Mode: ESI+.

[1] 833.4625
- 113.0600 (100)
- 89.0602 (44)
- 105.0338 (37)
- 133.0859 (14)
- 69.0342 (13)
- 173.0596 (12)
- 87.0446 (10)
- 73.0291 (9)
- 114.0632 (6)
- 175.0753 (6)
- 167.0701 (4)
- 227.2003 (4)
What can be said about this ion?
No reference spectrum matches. Formula: undetermined. Low-mass fragments fit 89.0602 C4H9O2+, 87.0446 C4H7O2+, 73.0291 C3H5O2+. Possible markers: 89.0602 (polyethylene glycol unit). RT 21.7 min.

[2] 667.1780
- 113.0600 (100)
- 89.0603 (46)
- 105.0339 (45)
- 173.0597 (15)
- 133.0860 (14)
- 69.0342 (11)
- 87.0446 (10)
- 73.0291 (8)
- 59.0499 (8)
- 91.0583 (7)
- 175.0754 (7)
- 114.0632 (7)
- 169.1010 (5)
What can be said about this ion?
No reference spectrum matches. Formula: undetermined. Low-mass fragments fit 89.0603 C4H9O2+, 87.0446 C4H7O2+, 73.0291 C3H5O2+, 59.0499 C3H7O+. Possible markers: 89.0603 (polyethylene glycol unit). RT 21.7 min.

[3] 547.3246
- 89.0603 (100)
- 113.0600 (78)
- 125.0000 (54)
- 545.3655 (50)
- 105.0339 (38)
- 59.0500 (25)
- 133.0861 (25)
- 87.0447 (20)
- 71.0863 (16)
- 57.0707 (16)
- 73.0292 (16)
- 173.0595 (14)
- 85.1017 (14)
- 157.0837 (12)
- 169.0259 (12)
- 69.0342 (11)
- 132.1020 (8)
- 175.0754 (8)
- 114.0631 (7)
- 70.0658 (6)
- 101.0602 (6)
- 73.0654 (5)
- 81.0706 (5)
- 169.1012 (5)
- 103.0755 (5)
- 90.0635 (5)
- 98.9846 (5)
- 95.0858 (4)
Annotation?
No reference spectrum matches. Ranked ion formulas (unconfirmed): C29H48NaO8+ 0.09. Low-mass fragments fit 89.0603 C4H9O2+, 87.0447 C4H7O2+, 85.1017 C6H13+, 81.0706 C6H9+, 73.0292 C3H5O2+, 71.0863 C5H11+, 70.0658 C4H8N+, 59.0500 C3H7O+, 57.0707 C4H9+. Possible markers: 89.0603 (polyethylene glycol unit). RT 21.7 min.

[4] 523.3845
- 227.2003 (100) [C14H27O2+]
- 228.2038 (16)
- 59.0499 (11) [C3H7O+]
- 89.0602 (11) [C4H9O2+]
- 113.0600 (9) [C6H9O2+]
- 103.0758 (8) [C5H11O2+]
- 199.1693 (5) [C12H23O2+]
- 73.0291 (5) [C3H5O2+]
- 105.0340 (5) [C7H5O+]
Best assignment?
[M+H]+ of C27H54O9; a weak lead is CCCCCCCCCCCC(=O)OCCOCCOCCOCCOCCOCCOCCOC or something close to it. RT 21.7 min.
Structure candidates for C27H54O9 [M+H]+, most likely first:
- CCCCCCCCCCCC(=O)OCCOCCOCCOCCOCCOCCOCCOC (0.38)
- none of these (0.62)

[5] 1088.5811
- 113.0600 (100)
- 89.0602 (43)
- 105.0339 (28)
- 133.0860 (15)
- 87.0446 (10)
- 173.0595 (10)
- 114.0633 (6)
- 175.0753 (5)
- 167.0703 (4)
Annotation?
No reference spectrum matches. Formula: undetermined. Low-mass fragments fit 89.0602 C4H9O2+, 87.0446 C4H7O2+. Possible markers: 89.0602 (polyethylene glycol unit). RT 21.7 min.

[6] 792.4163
- 113.0602 (100) [C6H9O2+]
- 173.0600 (79)
- 181.0862 (21) [C10H13O3+]
- 133.0862 (19)
- 174.0633 (12)
- 762.4286 (12)
- 175.0760 (10) [C11H11O2+]
- 247.1121 (7) [C18H15O+]
- 167.0704 (7) [C9H11O3+]
- 114.0634 (7)
- 217.0860 (6) [C13H13O3+]
- 149.0599 (6) [C9H9O2+]
- 535.3148 (6) [C26H47O11+]
- 169.1013 (6) [C13H13+]
- 763.4316 (6)
- 153.0912 (5) [C9H13O2+]
- 608.3297 (5) [C28H50NO13+]
- 517.3033 (5) [C26H45O10+]
- 239.1281 (5) [C13H19O4+]
- 195.0808 (4) [C14H11O+]
- 265.1221 (4) [C18H17O2+]
- 179.1068 (4) [C11H15O2+]
- 135.0807 (4) [C9H11O+]
- 337.1435 (4) [C21H21O4+]
- 732.4191 (4)
Best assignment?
Ion formula probably C41H62NO14+. This scan alone may not settle the call. RT 21.7 min.

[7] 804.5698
- 113.0600 (100) [C6H9O2+]
- 89.0603 (44) [C4H9O2+]
- 105.0339 (42) [C7H5O+]
- 227.2003 (38) [C14H27O2+]
- 133.0860 (14)
- 173.0597 (13)
- 69.0342 (12) [C4H5O+]
- 59.0499 (10) [C3H7O+]
- 87.0447 (10) [C4H7O2+]
- 175.0754 (9) [C11H11O2+]
- 73.0291 (8) [C3H5O2+]
- 103.0758 (7) [C5H11O2+]
- 114.0633 (7)
- 228.2038 (6)
- 169.1010 (5) [C13H13+]
Which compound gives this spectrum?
Ion formula probably C39H82NO15+. RT 21.8 min.
Structure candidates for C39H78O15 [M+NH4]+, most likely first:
- CCCCCCCCCCCC(=O)OCCOCCOCCOCCOCCOCCOCCOCCOCCOCCOCCOCCOCCOC (0.27)
- none of these (0.73)

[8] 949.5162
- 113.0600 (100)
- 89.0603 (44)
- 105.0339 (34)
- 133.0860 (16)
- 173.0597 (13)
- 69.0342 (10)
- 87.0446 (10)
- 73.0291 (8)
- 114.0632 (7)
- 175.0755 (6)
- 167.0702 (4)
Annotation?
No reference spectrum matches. Formula: undetermined. Low-mass fragments fit 89.0603 C4H9O2+, 87.0446 C4H7O2+, 73.0291 C3H5O2+. Possible markers: 89.0603 (polyethylene glycol unit). RT 21.8 min.

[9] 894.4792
- 113.0601 (100) [C6H9O2+]
- 89.0603 (43) [C4H9O2+]
- 105.0339 (33) [C7H5O+]
- 133.0861 (14)
- 173.0597 (12)
- 69.0342 (12) [C4H5O+]
- 87.0447 (9) [C4H7O2+]
- 73.0291 (7) [C3H5O2+]
- 114.0633 (7)
- 175.0755 (6) [C11H11O2+]
- 167.0703 (4) [C9H11O3+]
Which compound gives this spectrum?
Ion formula probably C46H72NO16+. RT 21.8 min.

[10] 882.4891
- 113.0600 (100) [C6H9O2+]
- 89.0603 (43) [C4H9O2+]
- 105.0339 (34) [C7H5O+]
- 133.0860 (14)
- 173.0597 (12)
- 69.0342 (12) [C4H5O+]
- 87.0446 (9) [C4H7O2+]
- 73.0291 (7) [C3H5O2+]
- 114.0633 (7)
- 175.0755 (5) [C11H11O2+]
Identity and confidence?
Ion C45H72NO16+, likely [M+NH4]+ of C45H68O16; structure open. RT 21.8 min.

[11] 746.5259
- 113.0600 (100) [C6H9O2+]
- 89.0603 (49) [C4H9O2+]
- 105.0339 (44) [C7H5O+]
- 173.0597 (22)
- 227.2003 (19) [C14H27O2+]
- 133.0860 (14)
- 69.0342 (12) [C4H5O+]
- 87.0447 (11) [C4H7O2+]
- 73.0291 (7) [C3H5O2+]
- 59.0500 (7) [C3H7O+]
- 114.0633 (6)
- 175.0755 (6) [C11H11O2+]
- 228.2039 (5)
- 167.0703 (5) [C9H11O3+]
- 169.1010 (4) [C13H13+]
Which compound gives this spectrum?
Ion formula probably C36H76NO14+. RT 21.8 min.
Structure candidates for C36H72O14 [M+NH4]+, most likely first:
- CCCCCCCCCCCC(=O)OCCOCCOCCOCCOCCOCCOCCOCCOCCOCCOCCOCCO (0.34)
- none of these (0.66)

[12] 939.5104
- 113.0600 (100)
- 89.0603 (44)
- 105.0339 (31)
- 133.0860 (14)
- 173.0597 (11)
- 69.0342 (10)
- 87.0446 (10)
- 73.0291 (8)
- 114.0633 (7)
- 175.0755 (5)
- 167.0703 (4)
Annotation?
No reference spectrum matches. Formula: undetermined. Low-mass fragments fit 89.0603 C4H9O2+, 87.0446 C4H7O2+, 73.0291 C3H5O2+. Possible markers: 89.0603 (polyethylene glycol unit). RT 21.8 min.

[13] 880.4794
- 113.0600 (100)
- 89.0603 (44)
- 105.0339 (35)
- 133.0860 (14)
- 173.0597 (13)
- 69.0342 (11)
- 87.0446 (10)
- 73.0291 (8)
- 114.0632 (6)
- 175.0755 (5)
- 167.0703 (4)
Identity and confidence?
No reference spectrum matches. Formula: undetermined. Low-mass fragments fit 89.0603 C4H9O2+, 87.0446 C4H7O2+, 73.0291 C3H5O2+. Possible markers: 89.0603 (polyethylene glycol unit). RT 21.8 min.

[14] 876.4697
- 113.0600 (100) [C6H9O2+]
- 89.0603 (43) [C4H9O2+]
- 105.0339 (35) [C7H5O+]
- 133.0860 (14)
- 173.0597 (13)
- 69.0342 (12) [C4H5O+]
- 87.0447 (9) [C4H7O2+]
- 73.0291 (7) [C3H5O2+]
- 114.0633 (7)
- 175.0755 (6) [C11H11O2+]
Best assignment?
Ion formula probably C46H70NO15+. Another ion of the same compound would help confirm this. RT 21.8 min.

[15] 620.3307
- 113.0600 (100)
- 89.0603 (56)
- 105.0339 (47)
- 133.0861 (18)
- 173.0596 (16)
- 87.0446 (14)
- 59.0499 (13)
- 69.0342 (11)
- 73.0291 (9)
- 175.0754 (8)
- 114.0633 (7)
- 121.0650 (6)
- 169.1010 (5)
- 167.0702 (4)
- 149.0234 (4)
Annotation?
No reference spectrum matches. Ranked ion formulas (unconfirmed): C29H50NO13+ 0.12. Low-mass fragments fit 89.0603 C4H9O2+, 87.0446 C4H7O2+, 73.0291 C3H5O2+, 59.0499 C3H7O+. Possible markers: 89.0603 (polyethylene glycol unit). RT 21.8 min.

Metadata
Source: Theonella swinhoei
Acquired on: Q Exactive
Strain: yellow chemotype
Title: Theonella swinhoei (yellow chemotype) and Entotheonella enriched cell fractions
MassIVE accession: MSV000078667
